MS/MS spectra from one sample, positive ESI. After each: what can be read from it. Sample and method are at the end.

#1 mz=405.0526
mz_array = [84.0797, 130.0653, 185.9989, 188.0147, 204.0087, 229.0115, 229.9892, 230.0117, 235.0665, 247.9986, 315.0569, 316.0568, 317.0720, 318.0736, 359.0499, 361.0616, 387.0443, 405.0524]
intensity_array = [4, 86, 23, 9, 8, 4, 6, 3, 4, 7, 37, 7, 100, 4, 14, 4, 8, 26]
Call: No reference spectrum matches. Candidate ion formulas, none certain: C15H12F3N2O8+ (score 0.51, explains 95%); C21H13N2O5S+ (score 0.32, explains 88%). If right, neutral C15H11F3N2O8, [M+H]+. If C15H12F3N2O8+: fragment formulas: 387.0443 C15H10F3N2O7+, 359.0499 C14H10F3N2O6+, 317.0720 C13H12F3N2O4+, 315.0569 C13H10F3N2O4+.

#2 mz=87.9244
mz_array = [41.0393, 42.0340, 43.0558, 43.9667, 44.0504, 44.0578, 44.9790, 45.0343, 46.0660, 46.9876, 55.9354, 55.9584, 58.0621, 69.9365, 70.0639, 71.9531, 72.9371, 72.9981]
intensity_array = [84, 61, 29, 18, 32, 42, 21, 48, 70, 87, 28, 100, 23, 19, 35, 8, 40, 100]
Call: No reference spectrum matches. No formula scored well.

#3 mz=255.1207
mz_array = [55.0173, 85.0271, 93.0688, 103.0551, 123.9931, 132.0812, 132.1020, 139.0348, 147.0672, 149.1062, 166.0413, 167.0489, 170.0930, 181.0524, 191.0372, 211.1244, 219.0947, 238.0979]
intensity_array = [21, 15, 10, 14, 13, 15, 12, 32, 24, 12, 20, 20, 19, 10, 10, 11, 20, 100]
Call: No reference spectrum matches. No formula scored well. By mass alone: 132.0812 C9H10N+, 103.0551 C8H7+, 55.0173 C3H3O+.

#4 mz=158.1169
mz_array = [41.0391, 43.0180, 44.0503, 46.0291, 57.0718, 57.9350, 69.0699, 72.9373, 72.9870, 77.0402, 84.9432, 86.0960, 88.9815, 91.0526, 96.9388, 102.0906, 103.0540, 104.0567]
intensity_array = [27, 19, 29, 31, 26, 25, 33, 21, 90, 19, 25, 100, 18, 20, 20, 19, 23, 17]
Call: Ion formula probably C8H16NO2+. Some main peaks are unassigned, so the spectrum may be mixed.

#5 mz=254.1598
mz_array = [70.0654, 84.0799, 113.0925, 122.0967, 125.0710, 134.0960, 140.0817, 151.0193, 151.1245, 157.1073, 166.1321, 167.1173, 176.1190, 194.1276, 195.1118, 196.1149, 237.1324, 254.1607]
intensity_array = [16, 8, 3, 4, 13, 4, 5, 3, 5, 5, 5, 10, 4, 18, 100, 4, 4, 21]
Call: [M+H]+ of C11H19N5O2; a weak lead is Verpacamide A, NC(N)=NCCCC1NC(=O)C2CCCN2C1=O or something close to it. Likely class: Carboxylic acids and derivatives.
Peaks:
254.1607 = C11H20N5O2+ (precursor)
195.1118 = C10H15N2O2+
194.1276 = C10H16N3O+
167.1173 = C9H15N2O+
157.1073 = C6H13N4O+
140.0817 = C6H10N3O+
125.0710 = C6H9N2O+
84.0799 = C5H10N+
70.0654 = C4H8N+
Possible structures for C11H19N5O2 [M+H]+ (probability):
0.56 Verpacamide A, NC(N)=NCCCC1NC(=O)C2CCCN2C1=O
0.44 not listed

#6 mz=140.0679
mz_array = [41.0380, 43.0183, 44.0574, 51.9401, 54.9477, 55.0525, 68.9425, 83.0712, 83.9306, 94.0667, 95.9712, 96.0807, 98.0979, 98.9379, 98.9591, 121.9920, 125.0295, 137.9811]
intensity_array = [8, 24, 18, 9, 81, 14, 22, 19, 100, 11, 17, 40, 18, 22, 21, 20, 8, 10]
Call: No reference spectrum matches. No formula scored well. By mass alone: 43.0183 C2H3O+, 41.0380 C3H5+.

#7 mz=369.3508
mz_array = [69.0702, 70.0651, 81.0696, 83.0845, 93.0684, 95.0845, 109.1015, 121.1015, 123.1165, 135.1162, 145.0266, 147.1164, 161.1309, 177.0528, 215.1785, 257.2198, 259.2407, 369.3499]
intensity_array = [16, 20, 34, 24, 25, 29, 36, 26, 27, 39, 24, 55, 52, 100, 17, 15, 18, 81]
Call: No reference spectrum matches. No formula scored well. By mass alone: 147.1164 C11H15+, 135.1162 C10H15+, 123.1165 C9H15+, 121.1015 C9H13+, 109.1015 C8H13+, 83.0845 C6H11+, 81.0696 C6H9+, 70.0651 C4H8N+, 69.0702 C5H9+. Possible markers: 70.0651 (proline immonium).

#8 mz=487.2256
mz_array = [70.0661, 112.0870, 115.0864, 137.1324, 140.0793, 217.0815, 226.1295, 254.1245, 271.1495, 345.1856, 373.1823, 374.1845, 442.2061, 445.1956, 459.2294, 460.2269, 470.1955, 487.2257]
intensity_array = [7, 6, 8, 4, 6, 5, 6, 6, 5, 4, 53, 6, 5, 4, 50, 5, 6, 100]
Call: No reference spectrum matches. Candidate ion formulas, none certain: C26H35N2O5S+ (score 0.45, explains 85%); C22H35N2O10+ (score 0.10, explains 84%). Neutral losses: CO to 459.2294. By mass alone: 137.1324 C10H17+, 115.0864 C5H11N2O+, 70.0661 C4H8N+.

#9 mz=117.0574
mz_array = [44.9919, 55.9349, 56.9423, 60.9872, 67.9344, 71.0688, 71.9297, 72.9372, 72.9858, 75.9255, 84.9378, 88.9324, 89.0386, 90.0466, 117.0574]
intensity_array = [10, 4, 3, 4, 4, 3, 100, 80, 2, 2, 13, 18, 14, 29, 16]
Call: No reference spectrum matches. No formula scored well. Neutral losses: HCN to 90.0466. By mass alone: 89.0386 C7H5+.

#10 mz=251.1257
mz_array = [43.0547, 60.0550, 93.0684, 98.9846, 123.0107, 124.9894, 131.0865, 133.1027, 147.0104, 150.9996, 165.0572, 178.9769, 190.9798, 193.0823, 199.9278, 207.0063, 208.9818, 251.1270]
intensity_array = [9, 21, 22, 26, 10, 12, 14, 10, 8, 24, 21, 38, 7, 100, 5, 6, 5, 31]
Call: Ion formula probably C12H20NaO4+.
Peaks:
251.1270 = C12H20NaO4+ (precursor)
193.0823 = C9H14NaO3+
150.9996 = C5H4NaO4+
131.0865 = C10H11+
43.0547 = C3H7+

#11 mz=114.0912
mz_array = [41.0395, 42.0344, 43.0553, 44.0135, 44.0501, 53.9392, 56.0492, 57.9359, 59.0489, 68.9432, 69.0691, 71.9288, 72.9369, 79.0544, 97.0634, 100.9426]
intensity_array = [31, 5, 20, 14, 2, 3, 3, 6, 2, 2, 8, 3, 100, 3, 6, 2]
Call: Ion C6H12NO+, likely [M+H]+ of C6H11NO; structure open. Some main peaks are unassigned, so the spectrum may be mixed.

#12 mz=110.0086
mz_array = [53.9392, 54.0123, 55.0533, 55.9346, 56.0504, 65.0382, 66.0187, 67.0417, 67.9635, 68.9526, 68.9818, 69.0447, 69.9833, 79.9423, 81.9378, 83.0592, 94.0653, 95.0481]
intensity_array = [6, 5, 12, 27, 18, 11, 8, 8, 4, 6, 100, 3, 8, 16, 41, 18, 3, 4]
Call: Likely inorganic or metal-containing ion.

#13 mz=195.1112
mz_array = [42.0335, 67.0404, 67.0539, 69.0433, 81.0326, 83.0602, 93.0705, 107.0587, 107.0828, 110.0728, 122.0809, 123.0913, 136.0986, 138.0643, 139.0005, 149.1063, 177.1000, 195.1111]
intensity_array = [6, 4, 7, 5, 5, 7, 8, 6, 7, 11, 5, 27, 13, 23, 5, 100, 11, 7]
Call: Ion formula probably C10H15N2O2+. The call may need more than this one scan.
Peaks:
195.1111 = C10H15N2O2+ (precursor)
149.1063 = C9H13N2+
136.0986 = C8H12N2+•
123.0913 = C7H11N2+
93.0705 = C7H9+
83.0602 = C4H7N2+
81.0326 = C5H5O+
69.0433 = C3H5N2+
67.0539 = C5H7+
42.0335 = C2H4N+

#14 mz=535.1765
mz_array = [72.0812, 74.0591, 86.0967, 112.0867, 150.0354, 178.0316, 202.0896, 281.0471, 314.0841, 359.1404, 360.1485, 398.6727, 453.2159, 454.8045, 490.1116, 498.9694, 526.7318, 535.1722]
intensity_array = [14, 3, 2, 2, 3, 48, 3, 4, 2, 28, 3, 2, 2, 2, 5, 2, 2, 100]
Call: Ion C25H31N2O9S+, likely [M+H]+ of C25H30N2O9S; structure open.
Peaks:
535.1722 = C25H31N2O9S+ (precursor)
360.1485 = C16H26NO6S+
359.1404 = C19H23N2O3S+
281.0471 = C13H13O5S+
202.0896 = C9H16NO2S+
178.0316 = C9H8NOS+
86.0967 = C5H12N+
74.0591 = C3H8NO+
72.0812 = C4H10N+
Possible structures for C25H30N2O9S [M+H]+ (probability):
0.16 CN(C)CCN1C(=O)C(OC2OC(C(=O)O)C(O)C(O)C2O)C(c2ccc(O)cc2)Sc2ccccc21 (in silico)
0.84 not listed

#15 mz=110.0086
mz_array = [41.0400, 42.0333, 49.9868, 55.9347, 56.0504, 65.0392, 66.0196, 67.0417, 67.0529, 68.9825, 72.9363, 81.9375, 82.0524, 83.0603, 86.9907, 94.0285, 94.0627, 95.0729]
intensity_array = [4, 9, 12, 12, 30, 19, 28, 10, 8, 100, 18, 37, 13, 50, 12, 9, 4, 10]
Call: Likely inorganic or metal-containing ion. A better scan would help confirm this.

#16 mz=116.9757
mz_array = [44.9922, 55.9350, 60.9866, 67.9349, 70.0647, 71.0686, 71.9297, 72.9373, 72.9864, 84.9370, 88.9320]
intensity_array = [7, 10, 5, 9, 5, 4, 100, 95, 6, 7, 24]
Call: Likely inorganic or metal-containing ion.

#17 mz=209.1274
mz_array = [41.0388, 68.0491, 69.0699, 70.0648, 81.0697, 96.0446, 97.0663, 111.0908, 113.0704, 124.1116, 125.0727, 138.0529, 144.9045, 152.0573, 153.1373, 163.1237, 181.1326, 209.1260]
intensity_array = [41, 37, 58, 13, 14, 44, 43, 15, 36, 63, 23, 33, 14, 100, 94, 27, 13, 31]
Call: Ion formula probably C11H17N2O2+.
Peaks:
209.1260 = C11H17N2O2+ (precursor)
181.1326 = C10H17N2O+
163.1237 = C10H15N2+
153.1373 = C9H17N2+
152.0573 = C7H8N2O2+•
124.1116 = C8H14N+
113.0704 = C5H9N2O+
111.0908 = C6H11N2+
96.0446 = C5H6NO+
81.0697 = C6H9+
70.0648 = C4H8N+
69.0699 = C5H9+
68.0491 = C4H6N+
41.0388 = C3H5+

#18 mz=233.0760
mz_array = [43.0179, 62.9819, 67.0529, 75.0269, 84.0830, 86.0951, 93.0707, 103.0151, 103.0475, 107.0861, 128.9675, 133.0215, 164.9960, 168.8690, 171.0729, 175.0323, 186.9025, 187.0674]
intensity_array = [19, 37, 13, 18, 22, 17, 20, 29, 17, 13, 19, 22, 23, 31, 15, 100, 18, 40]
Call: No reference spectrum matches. No formula scored well. By mass alone: 107.0861 C8H11+, 93.0707 C7H9+, 43.0179 C2H3O+.

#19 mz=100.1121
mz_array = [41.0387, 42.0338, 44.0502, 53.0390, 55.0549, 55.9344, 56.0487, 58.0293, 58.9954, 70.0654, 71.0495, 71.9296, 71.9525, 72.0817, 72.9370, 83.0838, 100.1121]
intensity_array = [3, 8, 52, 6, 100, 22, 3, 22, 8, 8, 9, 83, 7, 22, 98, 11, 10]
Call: Ion C6H14N+, likely [M+H]+ of C6H13N; structure open. Some main peaks are unassigned, so the spectrum may be mixed.

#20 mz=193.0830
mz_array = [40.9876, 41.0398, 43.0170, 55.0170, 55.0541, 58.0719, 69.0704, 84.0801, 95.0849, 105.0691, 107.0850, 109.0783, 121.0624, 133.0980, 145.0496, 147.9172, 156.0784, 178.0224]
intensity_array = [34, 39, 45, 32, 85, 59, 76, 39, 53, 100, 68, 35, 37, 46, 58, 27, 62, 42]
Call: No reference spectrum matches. No formula scored well. By mass alone: 107.0850 C8H11+, 95.0849 C7H11+, 84.0801 C5H10N+, 69.0704 C5H9+, 55.0541 C4H7+, 55.0170 C3H3O+, 43.0170 C2H3O+. Possible markers: 84.0801 (lysine or pipecolate immonium).

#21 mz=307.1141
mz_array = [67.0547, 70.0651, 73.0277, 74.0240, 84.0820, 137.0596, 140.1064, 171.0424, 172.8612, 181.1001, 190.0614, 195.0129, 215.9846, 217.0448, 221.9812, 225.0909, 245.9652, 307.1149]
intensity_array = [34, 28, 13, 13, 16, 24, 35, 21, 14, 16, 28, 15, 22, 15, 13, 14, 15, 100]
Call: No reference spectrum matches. No formula scored well. By mass alone: 74.0240 C2H4NO2+, 73.0277 C3H5O2+, 70.0651 C4H8N+, 67.0547 C5H7+. Possible markers: 70.0651 (proline immonium).

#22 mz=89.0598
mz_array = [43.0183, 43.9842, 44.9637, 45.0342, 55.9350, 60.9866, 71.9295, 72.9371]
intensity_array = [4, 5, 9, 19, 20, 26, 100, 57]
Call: Ion C4H9O2+, likely [M+H]+ of C4H8O2; structure open. Some main peaks are unassigned, so the spectrum may be mixed.

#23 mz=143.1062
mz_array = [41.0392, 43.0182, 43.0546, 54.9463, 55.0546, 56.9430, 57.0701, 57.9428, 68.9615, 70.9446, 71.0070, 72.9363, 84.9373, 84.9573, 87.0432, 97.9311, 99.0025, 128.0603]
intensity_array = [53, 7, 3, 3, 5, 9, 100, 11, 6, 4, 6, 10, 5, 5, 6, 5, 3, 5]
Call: Ion formula probably C8H15O2+.
Peaks:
87.0432 = C4H7O2+
57.0701 = C4H9+
55.0546 = C4H7+
43.0182 = C2H3O+
41.0392 = C3H5+

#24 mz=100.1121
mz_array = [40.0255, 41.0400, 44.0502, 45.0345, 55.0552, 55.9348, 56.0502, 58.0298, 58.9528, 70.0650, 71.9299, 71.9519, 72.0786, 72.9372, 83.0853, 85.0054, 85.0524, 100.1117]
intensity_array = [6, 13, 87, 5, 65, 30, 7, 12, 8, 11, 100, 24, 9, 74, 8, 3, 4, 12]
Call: Ion C6H14N+, likely [M+H]+ of C6H13N; structure open. Some main peaks are unassigned, so the spectrum may be mixed.

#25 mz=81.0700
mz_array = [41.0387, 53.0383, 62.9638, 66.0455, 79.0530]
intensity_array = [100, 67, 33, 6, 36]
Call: Ion formula probably C6H9+.
Peaks:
53.0383 = C4H5+
41.0387 = C3H5+

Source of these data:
Organism or sample type: Homo sapiens
Acquired on: 6545 Q-TOF LC/MS
Dataset: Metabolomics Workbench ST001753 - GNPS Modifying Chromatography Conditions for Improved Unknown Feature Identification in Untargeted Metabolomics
